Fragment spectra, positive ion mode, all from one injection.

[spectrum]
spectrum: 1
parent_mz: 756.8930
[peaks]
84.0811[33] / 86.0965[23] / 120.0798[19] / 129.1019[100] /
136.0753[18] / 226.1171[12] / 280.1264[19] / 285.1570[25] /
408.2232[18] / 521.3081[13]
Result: Small ions: 136.0753 C8H10NO+, 129.1019 C6H13N2O+, 86.0965 C5H12N+, 84.0811 C5H10N+. Commonly read as 136.0753 (tyrosine immonium), 84.0811 (lysine or pipecolate immonium), though other structures fit. tR 248 s.

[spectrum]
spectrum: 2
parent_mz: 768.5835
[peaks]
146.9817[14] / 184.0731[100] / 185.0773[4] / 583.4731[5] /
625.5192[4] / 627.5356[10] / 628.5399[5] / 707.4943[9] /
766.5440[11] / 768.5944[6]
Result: Tentative composition C44H81NO7P+. The selected precursor is its M+2 isotope peak. (p = 0.57). tR 534 s.

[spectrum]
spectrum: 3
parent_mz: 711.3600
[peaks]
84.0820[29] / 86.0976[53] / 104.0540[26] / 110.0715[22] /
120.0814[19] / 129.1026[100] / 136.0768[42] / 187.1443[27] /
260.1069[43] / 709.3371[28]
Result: Small ions: 129.1026 C6H13N2O+. tR 238 s.

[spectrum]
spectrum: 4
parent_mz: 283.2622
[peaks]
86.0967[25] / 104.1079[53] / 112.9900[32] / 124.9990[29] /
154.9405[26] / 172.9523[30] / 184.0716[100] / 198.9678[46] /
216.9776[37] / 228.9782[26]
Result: Unknown. tR 425 s.

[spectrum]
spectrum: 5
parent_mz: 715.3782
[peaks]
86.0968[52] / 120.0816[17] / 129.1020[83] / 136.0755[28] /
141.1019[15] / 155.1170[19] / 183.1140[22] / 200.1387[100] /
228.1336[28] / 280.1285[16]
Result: Small ions: 141.1019 C7H13N2O+, 136.0755 C8H10NO+, 129.1020 C6H13N2O+, 86.0968 C5H12N+. Commonly read as 136.0755 (tyrosine immonium), 86.0968 (leucine or isoleucine immonium), though other structures fit. tR 268 s.

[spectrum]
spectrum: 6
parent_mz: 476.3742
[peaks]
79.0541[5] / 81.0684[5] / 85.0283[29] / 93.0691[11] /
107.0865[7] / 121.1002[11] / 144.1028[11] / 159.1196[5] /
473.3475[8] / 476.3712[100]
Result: Ion formula C29H50NO4+; adduct and structure open. Class: Fatty Acyls. This scan alone may not settle the call. (p = 0.98). tR 423 s.
Peak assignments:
  m/z 476.3712 C29H50NO4+ precursor
  m/z 121.1002 C9H13+
  m/z 93.0691 C7H9+
  m/z 85.0283 C4H5O2+
  m/z 79.0541 C6H7+

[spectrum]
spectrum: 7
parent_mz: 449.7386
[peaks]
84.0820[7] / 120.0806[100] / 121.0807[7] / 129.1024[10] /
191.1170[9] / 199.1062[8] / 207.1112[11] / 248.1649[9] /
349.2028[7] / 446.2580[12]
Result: Small ions: 129.1024 C6H13N2O+, 120.0806 C8H10N+. Commonly read as 120.0806 (phenylalanine immonium), though other structures fit. tR 180 s.

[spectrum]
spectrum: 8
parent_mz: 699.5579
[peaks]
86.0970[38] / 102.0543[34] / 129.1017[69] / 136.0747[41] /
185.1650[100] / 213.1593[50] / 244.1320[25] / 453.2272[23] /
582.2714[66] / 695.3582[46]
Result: Small ions: 102.0543 C4H8NO2+, 86.0970 C5H12N+. Commonly read as 86.0970 (leucine or isoleucine immonium), though other structures fit. tR 225 s.

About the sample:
Source: Mus musculus
MS platform: impact
Preparation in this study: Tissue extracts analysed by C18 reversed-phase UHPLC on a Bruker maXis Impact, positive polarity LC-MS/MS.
Method: C18 RP-UHPLC positive maXis Impact
Material: vagina
